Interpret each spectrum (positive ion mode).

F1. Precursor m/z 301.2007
Major, over 25% at m/z 240.232,153.127 [C10H17O+],67.054 [C5H7+],113.060 [C6H9O2+],135.117 [C10H15+],171.138 [C10H19O2+],95.085 [C7H11+],81.070 [C6H9+].
Moderate, 5 to 25% at m/z 111.044 [C6H7O2+],85.065 [C5H9O+],129.055 [C6H9O3+],69.070 [C5H9+],101.060 [C5H9O2+],147.065 [C6H11O4+],131.070 [C6H11O3+],107.085 [C8H11+],97.065 [C6H9O+],109.101 [C8H13+],83.085 [C6H11+],93.070 [C7H9+],95.049 [C6H7O+],283.194.
What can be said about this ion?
Tentative composition C16H29O5+. Estimated probability 0.81. Eluted at 5.4 min.

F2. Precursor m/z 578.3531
Major, over 25% at m/z 227.128 [C12H19O4+],189.112 [C9H17O4+],125.096 [C8H13O+],373.222 [C19H33O7+],525.305 [C28H45O9+ (2 H2O + NH3 lost)],213.112 [C11H17O4+],175.096 [C8H15O4+],543.317 [C28H47O10+ (H2O + NH3 lost)],355.211 [C19H31O6+],83.085 [C6H11+],97.101 [C7H13+],387.238 [C20H35O7+],245.138 [C12H21O5+],401.216 [C20H33O8+],369.227 [C20H33O6+],111.080 [C7H11O+].
Moderate, 5 to 25% at m/z 415.232 [C21H35O8+],107.085 [C8H11+],55.054 [C4H7+],157.086 [C8H13O3+],129.091 [C7H13O2+],59.049 [C3H7O+].
What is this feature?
Tentative composition C28H52NO11+. Eluted at 5.5 min.

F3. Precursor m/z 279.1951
Major, over 25% at m/z 149.023,125.060 [C7H9O2+],279.195 [precursor],95.085 [C7H11+],69.070 [C5H9+],81.070 [C6H9+],57.070 [C4H9+],111.117 [C8H15+],121.101 [C9H13+],135.117 [C10H15+],127.112 [C8H15O+],109.101 [C8H13+],261.185 [C17H25O2+ (H2O lost)],93.070 [C7H9+],107.085 [C8H11+].
Moderate, 5 to 25% at m/z 183.102 [C10H15O3+ (C7H12 lost)],149.132 [C11H17+],109.065 [C7H9O+],195.101 [C11H15O3+ (C6H12 lost)],67.054 [C5H7+],165.091 [C10H13O2+],119.085 [C9H11+].
What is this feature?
Ion C17H27O3+, likely [M+H]+ of C17H26O3; structure open. Estimated probability 0.76. Eluted at 5.4 min.

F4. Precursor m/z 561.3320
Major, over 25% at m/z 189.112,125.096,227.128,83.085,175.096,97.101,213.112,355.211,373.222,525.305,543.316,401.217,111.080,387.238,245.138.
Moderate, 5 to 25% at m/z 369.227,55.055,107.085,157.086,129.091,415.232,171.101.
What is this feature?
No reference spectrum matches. Formula: undetermined. Fragments with one fitting formula: 171.101 C9H15O3+, 157.086 C8H13O3+, 129.091 C7H13O2+, 125.096 C8H13O+, 111.080 C7H11O+, 107.085 C8H11+, 97.101 C7H13+, 83.085 C6H11+, 55.055 C4H7+. Eluted at 5.5 min.

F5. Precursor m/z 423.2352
Major, over 25% at m/z 423.234 [precursor].
Moderate, 5 to 25% at m/z 57.034 [C3H5O+],195.099 [C9H16NaO3+],251.125 [C12H20NaO4+],132.102,157.122 [C9H17O2+],109.101 [C8H13+].
Minor, up to 5% at m/z 59.049 [C3H7O+],99.080 [C6H11O+],229.142 [C12H21O4+],173.117 [C9H17O3+],107.085 [C8H11+],95.085 [C7H11+],81.070 [C6H9+],115.075 [C6H11O2+],67.054 [C5H7+],119.085 [C9H11+],125.096 [C8H13O+],83.085 [C6H11+],93.070 [C7H9+],69.070 [C5H9+],127.112 [C8H15O+].
What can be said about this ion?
Ion C21H36NaO7+, likely [M+Na]+ of C21H36O7; structure open. Estimated probability 0.79. Eluted at 5.5 min.

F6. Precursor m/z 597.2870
Major, over 25% at m/z 597.288 [precursor].
Moderate, 5 to 25% at m/z 409.182 [C19H30NaO8+],211.094 [C9H16NaO4+],437.214 [C21H34NaO8+],227.128 [C12H19O4+],423.198 [C20H32NaO8+].
Minor, up to 5% at m/z 125.096 [C8H13O+],183.063 [C7H12NaO4+],189.112 [C9H17O4+],197.079 [C8H14NaO4+],97.101 [C7H13+],213.112 [C11H17O4+],199.096 [C10H15O4+],579.359,410.184,353.228 [C18H34NaO5+],143.070 [C7H11O3+],107.086 [C8H11+],83.086 [C6H11+],123.042 [C5H8NaO2+],175.096 [C8H15O4+],111.081 [C7H11O+].
Best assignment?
Tentative composition C28H46NaO12+. Eluted at 5.4 min.

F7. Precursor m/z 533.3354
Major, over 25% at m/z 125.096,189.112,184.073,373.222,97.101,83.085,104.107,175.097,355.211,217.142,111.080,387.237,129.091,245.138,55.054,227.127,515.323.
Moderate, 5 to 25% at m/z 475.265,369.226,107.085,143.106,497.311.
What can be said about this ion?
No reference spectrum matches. Ranked ion formulas (unconfirmed): C26H50N2O7P+, score 0.55; C25H49N4O6S+, score 0.13. If right, neutral C26H49N2O7P, [M+H]+. If C26H50N2O7P+: fragments: 515.323 C26H48N2O6P+, 227.127 C12H19O4+, 217.142 C11H21O4+, 189.112 C9H17O4+, 184.073 C5H15NO4P+, 175.097 C8H15O4+, 143.106 C8H15O2+, 129.091 C7H13O2+, 125.096 C8H13O+, 111.080 C7H11O+, 107.085 C8H11+, 104.107 C5H14NO+, 97.101 C7H13+, 83.085 C6H11+, 55.054 C4H7+. Precursor loses H2O to 515.323. Eluted at 5.4 min.

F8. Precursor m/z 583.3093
Major, over 25% at m/z 583.307 [precursor].
Moderate, 5 to 25% at m/z 395.203 [C19H32NaO7+],409.219 [C20H34NaO7+],211.094 [C9H16NaO4+],227.128 [C12H19O4+],423.195,125.096 [C8H13O+].
Minor, up to 5% at m/z 123.042 [C5H8NaO2+],197.078 [C8H14NaO4+],183.099 [C8H16NaO3+],189.112 [C9H17O4+],97.101 [C7H13+],83.086 [C6H11+],437.214 [C21H34NaO8+],213.112 [C11H17O4+],107.085 [C8H11+],396.207,175.096 [C8H15O4+],410.225,111.080 [C7H11O+],249.109 [C12H18NaO4+],55.054 [C4H7+].
Which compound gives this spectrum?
Tentative composition C28H48NaO11+. Eluted at 5.5 min.

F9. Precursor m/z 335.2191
Major, over 25% at m/z 335.219 [precursor].
Moderate, 5 to 25% at m/z 317.208 [C18H30NaO3+ (H2O lost)].
Minor, up to 5% at m/z 294.240,125.096 [C8H13O+],95.085 [C7H11+],85.065 [C5H9O+],83.085 [C6H11+],121.101 [C9H13+],93.070 [C7H9+],167.993,70.012,123.080 [C8H11O+],171.137 [C10H19O2+],81.070 [C6H9+],119.086 [C9H11+],133.101 [C10H13+],69.070 [C5H9+],107.085 [C8H11+],109.101 [C8H13+],163.111 [C11H15O+],299.200,99.044 [C5H7O2+].
Annotation?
Tentative composition C18H32NaO4+. Estimated probability 0.56. Eluted at 5.4 min.

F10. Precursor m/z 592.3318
Major, over 25% at m/z 227.127 [C12H19O4+],189.112 [C9H17O4+],387.201 [C19H31O8+],125.096 [C8H13O+].
Moderate, 5 to 25% at m/z 213.112 [C11H17O4+],539.284 [C28H43O10+ (2 H2O + NH3 lost)],97.101 [C7H13+],415.232 [C21H35O8+],557.294 [C28H45O11+ (H2O + NH3 lost)],245.138 [C12H21O5+],369.190 [C19H29O7+],143.070 [C7H11O3+],401.216 [C20H33O8+],199.096 [C10H15O4+],397.221 [C21H33O7+],175.096 [C8H15O4+],83.085 [C6H11+],383.205 [C20H31O7+],153.091 [C9H13O2+],111.080 [C7H11O+],171.101 [C9H15O3+],107.085 [C8H11+].
Annotation?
Tentative composition C28H50NO12+. Eluted at 5.4 min.

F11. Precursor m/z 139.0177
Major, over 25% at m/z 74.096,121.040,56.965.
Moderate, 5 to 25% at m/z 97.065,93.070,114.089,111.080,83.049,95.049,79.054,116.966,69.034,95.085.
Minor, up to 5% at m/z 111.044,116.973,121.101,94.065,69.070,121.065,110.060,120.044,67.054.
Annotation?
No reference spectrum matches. Formula: undetermined. Eluted at 5.5 min.

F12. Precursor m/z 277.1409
Major, over 25% at m/z 277.141 [precursor].
Moderate, 5 to 25% at m/z 95.086 [C7H11+],107.086 [C8H11+].
Minor, up to 5% at m/z 121.101 [C9H13+],81.070 [C6H9+],235.169,57.070 [C4H9+],69.070 [C5H9+],93.070 [C7H9+],109.101 [C8H13+],149.023,179.107 [C11H15O2+ (C3H7NaO2 lost)],133.101 [C10H13+],119.086 [C9H11+],149.132 [C11H17+],71.085 [C5H11+],135.117 [C10H15+],259.205,99.080 [C6H11O+],105.070 [C8H9+],99.044 [C5H7O2+],111.080 [C7H11O+].
Identity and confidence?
Ion C14H22NaO4+, likely [M+Na]+ of C14H22O4; structure open. Estimated probability 0.78. Eluted at 5.5 min.

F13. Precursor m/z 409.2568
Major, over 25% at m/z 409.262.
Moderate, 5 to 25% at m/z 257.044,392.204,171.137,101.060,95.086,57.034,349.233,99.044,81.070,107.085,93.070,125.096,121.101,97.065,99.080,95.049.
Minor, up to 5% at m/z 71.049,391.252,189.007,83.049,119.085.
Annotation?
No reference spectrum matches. Formula: undetermined. Fragments with one fitting formula: 125.096 C8H13O+, 121.101 C9H13+, 119.085 C9H11+, 107.085 C8H11+, 101.060 C5H9O2+, 99.080 C6H11O+, 99.044 C5H7O2+, 97.065 C6H9O+, 95.086 C7H11+, 95.049 C6H7O+, 93.070 C7H9+, 83.049 C5H7O+, 81.070 C6H9+, 71.049 C4H7O+, 57.034 C3H5O+. Eluted at 5.5 min.

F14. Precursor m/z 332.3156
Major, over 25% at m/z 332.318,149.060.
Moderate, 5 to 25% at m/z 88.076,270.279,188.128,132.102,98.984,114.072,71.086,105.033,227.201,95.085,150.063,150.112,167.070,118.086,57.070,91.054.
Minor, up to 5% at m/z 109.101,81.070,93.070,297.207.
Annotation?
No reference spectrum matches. Ranked ion formulas (unconfirmed): C19H42NO3+, score 0.36. Fragments with one fitting formula: 150.112 C6H16NO3+, 132.102 C6H14NO2+, 118.086 C5H12NO2+, 109.101 C8H13+, 95.085 C7H11+, 91.054 C7H7+, 88.076 C4H10NO+, 81.070 C6H9+, 71.086 C5H11+, 57.070 C4H9+. Eluted at 5.4 min.

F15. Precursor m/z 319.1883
Major, over 25% at m/z 319.188 [precursor],153.127 [C10H17O+],171.138 [C10H19O2+],113.060 [C6H9O2+],283.190 [C16H27O4+ (CHNa lost)],129.055 [C6H9O3+].
Moderate, 5 to 25% at m/z 183.174 [C12H23O+],135.117 [C10H15+],67.054 [C5H7+],111.044 [C6H7O2+],277.141 [C14H22NaO4+ (C3H6 lost)],81.070 [C6H9+],95.085 [C7H11+],101.060 [C5H9O2+],147.065 [C6H11O4+],85.065 [C5H9O+],237.185 [C15H25O2+ (C2H3NaO2 lost)],284.194,91.054 [C7H7+],69.070 [C5H9+],58.065,131.070 [C6H11O3+].
Which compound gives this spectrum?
Tentative composition C17H28NaO4+. Another ion of the same compound would help confirm this. Estimated probability 0.80. Eluted at 5.4 min.

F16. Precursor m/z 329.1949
Major, over 25% at m/z 149.060 [C9H9O2+],111.044 [C6H7O2+],129.055 [C6H9O3+],101.060 [C5H9O2+],147.065 [C6H11O4+],98.984,167.143 [C11H19O+],149.132 [C11H17+],185.154 [C11H21O2+],88.076,270.279,57.070 [C4H9+],118.086.
Moderate, 5 to 25% at m/z 132.102,188.128,83.049 [C5H7O+],227.200 [C14H27O2+],81.070 [C6H9+],114.072,295.190,93.070 [C7H9+],83.085 [C6H11+].
Best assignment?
Tentative composition C17H29O6+. Estimated probability 0.59. Eluted at 5.4 min.

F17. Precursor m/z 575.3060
Major, over 25% at m/z 227.127 [C12H19O4+],213.112 [C11H17O4+],189.112 [C9H17O4+],125.096 [C8H13O+],175.096 [C8H15O4+],401.216 [C20H33O8+],83.085 [C6H11+],387.201 [C19H31O8+],383.206 [C20H31O7+],97.101 [C7H13+],539.285 [C28H43O10+ (2 H2O lost)].
Moderate, 5 to 25% at m/z 111.080 [C7H11O+],557.294 [C28H45O11+ (H2O lost)],369.190 [C19H29O7+],139.075 [C8H11O2+],157.086 [C8H13O3+],245.138 [C12H21O5+],153.091 [C9H13O2+],143.070 [C7H11O3+],415.232 [C21H35O8+],199.097 [C10H15O4+],107.085 [C8H11+].
Which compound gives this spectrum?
Tentative composition C28H47O12+. Eluted at 5.4 min.

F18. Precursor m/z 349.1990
Major, over 25% at m/z 349.199 [precursor],129.055 [C6H9O3+],101.060 [C5H9O2+],111.044 [C6H7O2+],147.065 [C6H11O4+].
Moderate, 5 to 25% at m/z 119.085 [C9H11+],91.054 [C7H7+],149.132 [C11H17+],185.153 [C11H21O2+],167.143 [C11H19O+],81.070 [C6H9+],95.086 [C7H11+],83.085 [C6H11+],313.202 [C17H29O5+ (CHNa lost)],55.055 [C4H7+],107.085 [C8H11+],113.060 [C6H9O2+],93.070 [C7H9+],223.094 [C10H16NaO4+],112.048,256.263,125.096 [C8H13O+].
What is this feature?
Ion C18H30NaO5+, likely [M+Na]+ of C18H30O5; structure open. A better scan would help confirm this. Estimated probability 0.73. Eluted at 5.4 min.

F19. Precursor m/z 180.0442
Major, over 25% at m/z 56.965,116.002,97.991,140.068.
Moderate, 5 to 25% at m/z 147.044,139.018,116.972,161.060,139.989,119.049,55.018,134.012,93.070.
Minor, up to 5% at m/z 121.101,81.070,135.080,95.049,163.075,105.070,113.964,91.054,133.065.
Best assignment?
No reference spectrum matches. Formula: undetermined. Fragments with one fitting formula: 55.018 C3H3O+. Eluted at 5.4 min.

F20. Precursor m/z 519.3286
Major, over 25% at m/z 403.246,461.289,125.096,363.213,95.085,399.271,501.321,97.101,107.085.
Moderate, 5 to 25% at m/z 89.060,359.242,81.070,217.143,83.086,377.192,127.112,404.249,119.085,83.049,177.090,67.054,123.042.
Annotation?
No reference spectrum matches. Ranked ion formulas (unconfirmed): C28H48NaO7+, score 0.63. If right, neutral C28H48O7, [M+Na]+. If C28H48NaO7+: fragment formulas: 403.246 C22H36NaO5+, 399.271 C20H40NaO6+, 377.192 C19H30NaO6+, 363.213 C19H32NaO5+, 359.242 C19H35O6+, 217.143 C11H21O4+, 177.090 C11H13O2+, 127.112 C8H15O+, 125.096 C8H13O+, 123.042 C5H8NaO2+, 119.085 C9H11+, 107.085 C8H11+, 97.101 C7H13+, 95.085 C7H11+, 83.086 C6H11+, 83.049 C5H7O+, 81.070 C6H9+, 67.054 C5H7+. Eluted at 5.5 min.

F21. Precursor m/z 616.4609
Major, over 25% at m/z 59.049 [C3H7O+],117.091 [C6H13O2+].
Moderate, 5 to 25% at m/z 175.133 [C9H19O3+],57.034 [C3H5O+],233.174 [C12H25O4+].
Minor, up to 5% at m/z 115.075 [C6H11O2+],227.127,125.096,89.060,99.081.
Which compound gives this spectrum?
Likely PPG (10), CC(O)COC(C)COC(C)COC(C)COC(C)COC(C)COC(C)COC(C)COC(C)COC(C)CO (C30H62O11, [M+NH4]+). Estimated probability 0.81. Eluted at 5.5 min.
Possible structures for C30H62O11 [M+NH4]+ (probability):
  0.81 PPG (10), CC(O)COC(C)COC(C)COC(C)COC(C)COC(C)COC(C)COC(C)COC(C)COC(C)CO
  0.06 CC(O)COC(C)COC(C)COC(C)COC(C)COCC(C)OCC(C)OCC(C)OCC(C)OCC(C)O
  0.13 not listed

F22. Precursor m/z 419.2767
Major, over 25% at m/z 419.277 [precursor],229.143 [C12H21O4+].
Moderate, 5 to 25% at m/z 109.101 [C8H13+],401.271,173.117 [C9H17O3+],383.243,81.070 [C6H9+],67.054 [C5H7+].
Minor, up to 5% at m/z 95.086 [C7H11+],230.147,384.245,107.085 [C8H11+],231.099 [C12H16NaO3+],125.096 [C8H13O+],155.107 [C9H15O2+],211.094 [C9H16NaO4+],99.044 [C5H7O2+],83.086 [C6H11+],149.023 [C8H5O3+],147.117 [C11H15+],145.101 [C11H13+],121.101 [C9H13+].
Annotation?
Tentative composition C23H40NaO5+. A better scan would help confirm this. Estimated probability 0.71. Eluted at 5.5 min.
Possible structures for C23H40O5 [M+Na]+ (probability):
  0.07 CC1CCC2C3(C)COC(C)(C)OC3CCC2(C)C12CCC(CO)(CCO)O2
  0.05 CCC1OC(=O)C(C)C2OC(C)(C)OC(C(C)CC(C)C(O)C=CC1C)C2C
  0.88 not listed

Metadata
Source given for the study: built environment
Mass spectrometer: Q Exactive
Preparation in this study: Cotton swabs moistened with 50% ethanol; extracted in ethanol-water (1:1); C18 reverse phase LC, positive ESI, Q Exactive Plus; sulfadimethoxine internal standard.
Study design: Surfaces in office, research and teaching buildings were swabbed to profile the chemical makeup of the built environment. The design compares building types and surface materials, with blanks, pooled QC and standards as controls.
This injection: method: C18 positive ESI Q Exactive Plus; setting: research building; material: metal surface swab; surface location: building_door_handle; extract: 50% ethanol
Title: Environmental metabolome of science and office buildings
Keywords: built environment
